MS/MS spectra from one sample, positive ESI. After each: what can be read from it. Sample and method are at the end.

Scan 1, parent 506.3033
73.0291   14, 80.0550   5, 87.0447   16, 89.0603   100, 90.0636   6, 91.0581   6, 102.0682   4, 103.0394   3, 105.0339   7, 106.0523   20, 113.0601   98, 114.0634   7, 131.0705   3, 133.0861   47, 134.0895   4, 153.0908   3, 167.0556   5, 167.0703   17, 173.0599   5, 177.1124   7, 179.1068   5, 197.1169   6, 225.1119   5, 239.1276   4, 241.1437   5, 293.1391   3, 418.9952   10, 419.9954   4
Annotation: By mass alone: 89.0603 C4H9O2+, 87.0447 C4H7O2+, 73.0291 C3H5O2+. Possible markers: 89.0603 (polyethylene glycol unit). No formula scored well. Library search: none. Elutes at 9.1 min.

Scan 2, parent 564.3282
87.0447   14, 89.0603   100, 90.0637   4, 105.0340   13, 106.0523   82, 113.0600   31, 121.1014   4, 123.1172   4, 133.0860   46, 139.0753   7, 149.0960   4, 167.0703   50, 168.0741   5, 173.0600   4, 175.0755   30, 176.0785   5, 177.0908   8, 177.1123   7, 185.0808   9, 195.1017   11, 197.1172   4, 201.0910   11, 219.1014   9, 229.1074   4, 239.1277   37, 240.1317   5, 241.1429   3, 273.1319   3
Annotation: By mass alone: 89.0603 C4H9O2+, 87.0447 C4H7O2+. Possible markers: 89.0603 (polyethylene glycol unit). No formula scored well. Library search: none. Elutes at 9.1 min.

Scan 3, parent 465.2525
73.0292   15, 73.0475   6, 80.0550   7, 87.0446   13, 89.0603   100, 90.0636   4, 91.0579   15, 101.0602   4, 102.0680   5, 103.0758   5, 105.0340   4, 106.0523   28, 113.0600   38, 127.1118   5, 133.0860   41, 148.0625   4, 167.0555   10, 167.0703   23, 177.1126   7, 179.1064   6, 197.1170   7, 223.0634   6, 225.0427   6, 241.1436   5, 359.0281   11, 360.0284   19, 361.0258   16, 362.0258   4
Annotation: By mass alone: 89.0603 C4H9O2+, 87.0446 C4H7O2+, 73.0292 C3H5O2+. Possible markers: 89.0603 (polyethylene glycol unit). No formula scored well. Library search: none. Elutes at 9.1 min.

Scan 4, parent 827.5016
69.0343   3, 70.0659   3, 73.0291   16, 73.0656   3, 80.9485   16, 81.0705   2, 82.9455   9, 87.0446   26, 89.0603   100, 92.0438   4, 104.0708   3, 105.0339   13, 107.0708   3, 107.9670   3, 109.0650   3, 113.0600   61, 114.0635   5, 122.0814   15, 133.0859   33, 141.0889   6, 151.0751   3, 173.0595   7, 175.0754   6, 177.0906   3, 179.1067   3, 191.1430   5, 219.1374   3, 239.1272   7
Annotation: By mass alone: 122.0814 C4H12NO3+, 89.0603 C4H9O2+, 87.0446 C4H7O2+, 73.0291 C3H5O2+. Possible markers: 89.0603 (polyethylene glycol unit). No formula scored well. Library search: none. Elutes at 9.0 min.

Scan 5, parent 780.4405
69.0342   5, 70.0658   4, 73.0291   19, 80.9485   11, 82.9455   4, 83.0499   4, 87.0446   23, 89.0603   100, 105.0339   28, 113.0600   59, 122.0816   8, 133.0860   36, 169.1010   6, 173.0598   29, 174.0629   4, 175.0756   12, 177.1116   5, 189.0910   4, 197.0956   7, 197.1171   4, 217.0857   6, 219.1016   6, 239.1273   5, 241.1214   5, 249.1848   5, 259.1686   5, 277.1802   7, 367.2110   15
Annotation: Tentative composition C38H62N5O12+. Elutes at 9.0 min.
Peak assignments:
- 277.1802: C17H25O3+
- 249.1848: C16H25O2+
- 219.1016: C13H15O3+
- 217.0857: C13H13O3+
- 175.0756: C11H11O2+
- 169.1010: C13H13+
- 122.0816: C4H12NO3+
- 113.0600: C6H9O2+
- 105.0339: C7H5O+
- 89.0603: C4H9O2+
- 87.0446: C4H7O2+
- 73.0291: C3H5O2+
- 70.0658: C4H8N+
- 69.0342: C4H5O+

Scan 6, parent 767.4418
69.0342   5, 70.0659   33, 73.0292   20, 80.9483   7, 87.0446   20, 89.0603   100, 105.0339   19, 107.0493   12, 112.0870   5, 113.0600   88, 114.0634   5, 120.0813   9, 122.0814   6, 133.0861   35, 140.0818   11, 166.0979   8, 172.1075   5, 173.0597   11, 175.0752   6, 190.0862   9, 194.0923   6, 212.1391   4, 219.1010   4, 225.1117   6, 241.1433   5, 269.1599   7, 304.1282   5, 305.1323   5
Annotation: By mass alone: 122.0814 C4H12NO3+, 89.0603 C4H9O2+, 87.0446 C4H7O2+, 73.0292 C3H5O2+, 70.0659 C4H8N+. Possible markers: 89.0603 (polyethylene glycol unit), 70.0659 (proline immonium). No formula scored well. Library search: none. Elutes at 9.1 min.

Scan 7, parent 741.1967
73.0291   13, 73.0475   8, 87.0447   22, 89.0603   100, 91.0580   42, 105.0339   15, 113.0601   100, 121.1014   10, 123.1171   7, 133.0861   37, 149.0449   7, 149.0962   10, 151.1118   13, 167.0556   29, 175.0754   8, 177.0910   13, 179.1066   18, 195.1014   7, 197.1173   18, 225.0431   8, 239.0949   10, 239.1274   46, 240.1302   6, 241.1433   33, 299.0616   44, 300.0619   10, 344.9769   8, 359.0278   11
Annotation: By mass alone: 89.0603 C4H9O2+, 87.0447 C4H7O2+, 73.0291 C3H5O2+. Possible markers: 89.0603 (polyethylene glycol unit). No formula scored well. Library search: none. Elutes at 9.1 min.

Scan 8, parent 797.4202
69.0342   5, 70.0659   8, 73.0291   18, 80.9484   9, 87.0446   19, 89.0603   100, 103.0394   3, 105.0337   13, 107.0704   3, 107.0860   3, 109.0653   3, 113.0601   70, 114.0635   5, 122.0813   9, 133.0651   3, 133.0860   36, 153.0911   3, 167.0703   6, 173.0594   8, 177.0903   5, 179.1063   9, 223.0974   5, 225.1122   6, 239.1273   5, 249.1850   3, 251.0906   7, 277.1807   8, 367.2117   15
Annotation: By mass alone: 122.0813 C4H12NO3+, 89.0603 C4H9O2+, 87.0446 C4H7O2+, 73.0291 C3H5O2+, 70.0659 C4H8N+. Possible markers: 89.0603 (polyethylene glycol unit). No formula scored well. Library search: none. Elutes at 9.1 min.

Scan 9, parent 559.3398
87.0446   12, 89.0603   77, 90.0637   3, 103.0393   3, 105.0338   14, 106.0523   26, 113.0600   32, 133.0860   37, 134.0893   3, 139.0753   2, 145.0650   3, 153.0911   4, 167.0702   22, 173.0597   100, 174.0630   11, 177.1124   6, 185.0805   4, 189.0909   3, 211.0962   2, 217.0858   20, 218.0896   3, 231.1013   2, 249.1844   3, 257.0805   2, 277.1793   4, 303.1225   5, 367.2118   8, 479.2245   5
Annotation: By mass alone: 89.0603 C4H9O2+, 87.0446 C4H7O2+. Possible markers: 89.0603 (polyethylene glycol unit). No formula scored well. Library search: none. Elutes at 9.0 min.

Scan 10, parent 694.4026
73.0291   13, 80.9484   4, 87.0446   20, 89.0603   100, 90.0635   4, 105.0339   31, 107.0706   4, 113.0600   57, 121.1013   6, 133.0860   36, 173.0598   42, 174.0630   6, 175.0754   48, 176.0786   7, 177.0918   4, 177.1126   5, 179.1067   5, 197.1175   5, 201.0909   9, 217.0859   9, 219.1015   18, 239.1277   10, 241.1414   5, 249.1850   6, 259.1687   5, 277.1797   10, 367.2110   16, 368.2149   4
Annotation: By mass alone: 89.0603 C4H9O2+, 87.0446 C4H7O2+, 73.0291 C3H5O2+. Possible markers: 89.0603 (polyethylene glycol unit). Tentative formulas, best first: C33H60NO14+ 0.29. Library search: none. Elutes at 9.0 min.

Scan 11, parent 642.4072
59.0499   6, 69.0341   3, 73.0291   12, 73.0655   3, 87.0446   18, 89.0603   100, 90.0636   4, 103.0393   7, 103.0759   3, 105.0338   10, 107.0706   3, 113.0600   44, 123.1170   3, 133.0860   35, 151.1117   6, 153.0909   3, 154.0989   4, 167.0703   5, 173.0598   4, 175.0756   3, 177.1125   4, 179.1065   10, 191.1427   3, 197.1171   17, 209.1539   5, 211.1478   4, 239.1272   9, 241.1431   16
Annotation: By mass alone: 103.0393 C4H7O3+, 89.0603 C4H9O2+, 87.0446 C4H7O2+, 73.0291 C3H5O2+, 59.0499 C3H7O+. Possible markers: 89.0603 (polyethylene glycol unit). No formula scored well. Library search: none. Elutes at 9.0 min.

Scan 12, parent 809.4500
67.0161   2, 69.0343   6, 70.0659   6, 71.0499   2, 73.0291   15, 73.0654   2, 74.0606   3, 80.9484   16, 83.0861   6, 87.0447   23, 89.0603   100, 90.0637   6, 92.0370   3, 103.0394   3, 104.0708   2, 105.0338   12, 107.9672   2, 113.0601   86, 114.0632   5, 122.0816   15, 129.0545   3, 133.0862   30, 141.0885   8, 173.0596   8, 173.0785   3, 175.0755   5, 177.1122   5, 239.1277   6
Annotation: By mass alone: 122.0816 C4H12NO3+, 89.0603 C4H9O2+, 87.0447 C4H7O2+, 83.0861 C6H11+, 73.0291 C3H5O2+, 70.0659 C4H8N+. Possible markers: 89.0603 (polyethylene glycol unit). No formula scored well. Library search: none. Elutes at 8.9 min.

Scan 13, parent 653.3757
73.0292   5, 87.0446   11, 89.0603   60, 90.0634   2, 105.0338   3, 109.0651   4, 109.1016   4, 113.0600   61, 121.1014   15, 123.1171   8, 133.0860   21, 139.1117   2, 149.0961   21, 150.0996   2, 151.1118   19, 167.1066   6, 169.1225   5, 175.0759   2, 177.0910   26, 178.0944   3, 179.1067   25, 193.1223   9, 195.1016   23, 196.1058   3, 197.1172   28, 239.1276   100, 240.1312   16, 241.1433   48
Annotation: By mass alone: 89.0603 C4H9O2+, 87.0446 C4H7O2+, 73.0292 C3H5O2+. Possible markers: 89.0603 (polyethylene glycol unit). Tentative formulas, best first: C31H57O14+ 0.20. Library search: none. Elutes at 9.0 min.

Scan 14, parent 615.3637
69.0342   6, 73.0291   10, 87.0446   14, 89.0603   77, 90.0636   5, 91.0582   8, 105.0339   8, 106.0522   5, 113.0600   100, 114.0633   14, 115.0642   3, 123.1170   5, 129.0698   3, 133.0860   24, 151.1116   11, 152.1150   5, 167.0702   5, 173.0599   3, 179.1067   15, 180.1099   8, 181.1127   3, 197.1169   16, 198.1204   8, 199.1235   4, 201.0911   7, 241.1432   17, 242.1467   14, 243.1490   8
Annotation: By mass alone: 89.0603 C4H9O2+, 87.0446 C4H7O2+, 73.0291 C3H5O2+. Possible markers: 89.0603 (polyethylene glycol unit). No formula scored well. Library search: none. Elutes at 9.0 min.

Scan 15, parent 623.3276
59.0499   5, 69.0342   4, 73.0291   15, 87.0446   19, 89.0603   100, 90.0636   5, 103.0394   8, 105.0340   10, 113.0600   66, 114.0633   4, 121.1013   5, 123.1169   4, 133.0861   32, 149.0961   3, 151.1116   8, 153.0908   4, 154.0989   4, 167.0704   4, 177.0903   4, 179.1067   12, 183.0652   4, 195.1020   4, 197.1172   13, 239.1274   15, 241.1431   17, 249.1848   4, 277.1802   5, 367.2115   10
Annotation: By mass alone: 103.0394 C4H7O3+, 89.0603 C4H9O2+, 87.0446 C4H7O2+, 73.0291 C3H5O2+. Possible markers: 89.0603 (polyethylene glycol unit). Tentative formulas, best first: C29H51O14+ 0.20. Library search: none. Elutes at 8.9 min.

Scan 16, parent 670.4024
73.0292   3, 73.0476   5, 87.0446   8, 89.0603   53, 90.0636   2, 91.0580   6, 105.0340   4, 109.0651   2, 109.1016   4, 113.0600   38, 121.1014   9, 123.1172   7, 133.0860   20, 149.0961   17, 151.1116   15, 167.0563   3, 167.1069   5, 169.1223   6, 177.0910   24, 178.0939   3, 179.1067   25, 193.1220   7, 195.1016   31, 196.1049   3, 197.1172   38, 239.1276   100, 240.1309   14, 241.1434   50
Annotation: By mass alone: 89.0603 C4H9O2+, 87.0446 C4H7O2+. Possible markers: 89.0603 (polyethylene glycol unit). Tentative formulas, best first: C31H60NO14+ 0.30; C35H61NO9P+ 0.08. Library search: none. Elutes at 9.0 min.

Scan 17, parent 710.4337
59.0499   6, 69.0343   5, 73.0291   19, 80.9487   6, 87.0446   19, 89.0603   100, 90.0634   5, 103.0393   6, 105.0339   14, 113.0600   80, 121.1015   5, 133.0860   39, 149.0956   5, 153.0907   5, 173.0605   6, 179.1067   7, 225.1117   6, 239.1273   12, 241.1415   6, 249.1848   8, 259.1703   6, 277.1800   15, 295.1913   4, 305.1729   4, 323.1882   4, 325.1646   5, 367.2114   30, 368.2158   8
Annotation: By mass alone: 103.0393 C4H7O3+, 89.0603 C4H9O2+, 87.0446 C4H7O2+, 73.0291 C3H5O2+, 59.0499 C3H7O+. Possible markers: 89.0603 (polyethylene glycol unit). Tentative formulas, best first: C34H64NO14+ 0.15. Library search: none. Elutes at 8.9 min.

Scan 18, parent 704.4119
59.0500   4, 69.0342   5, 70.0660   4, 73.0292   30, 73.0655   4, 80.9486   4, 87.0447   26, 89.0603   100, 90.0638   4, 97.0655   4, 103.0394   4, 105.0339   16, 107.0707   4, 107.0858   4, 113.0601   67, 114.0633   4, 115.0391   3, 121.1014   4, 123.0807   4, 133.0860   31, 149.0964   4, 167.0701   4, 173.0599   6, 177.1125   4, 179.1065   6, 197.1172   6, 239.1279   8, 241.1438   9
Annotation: By mass alone: 89.0603 C4H9O2+, 87.0447 C4H7O2+, 73.0292 C3H5O2+. Possible markers: 89.0603 (polyethylene glycol unit). No formula scored well. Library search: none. Elutes at 9.1 min.

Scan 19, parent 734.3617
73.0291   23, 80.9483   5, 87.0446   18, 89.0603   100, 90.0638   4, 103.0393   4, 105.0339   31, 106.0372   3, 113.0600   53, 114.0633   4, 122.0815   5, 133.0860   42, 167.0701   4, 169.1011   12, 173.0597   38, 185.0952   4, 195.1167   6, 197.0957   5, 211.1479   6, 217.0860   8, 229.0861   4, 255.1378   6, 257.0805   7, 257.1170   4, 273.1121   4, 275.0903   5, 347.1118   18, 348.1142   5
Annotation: By mass alone: 122.0815 C4H12NO3+, 89.0603 C4H9O2+, 87.0446 C4H7O2+, 73.0291 C3H5O2+. Possible markers: 89.0603 (polyethylene glycol unit). Tentative formulas, best first: C34H56NO16+ 0.17. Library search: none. Elutes at 9.0 min.

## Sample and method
Source: Theonella swinhoei
Mass spectrometer: Q Exactive
This injection: strain: yellow chemotype
Title: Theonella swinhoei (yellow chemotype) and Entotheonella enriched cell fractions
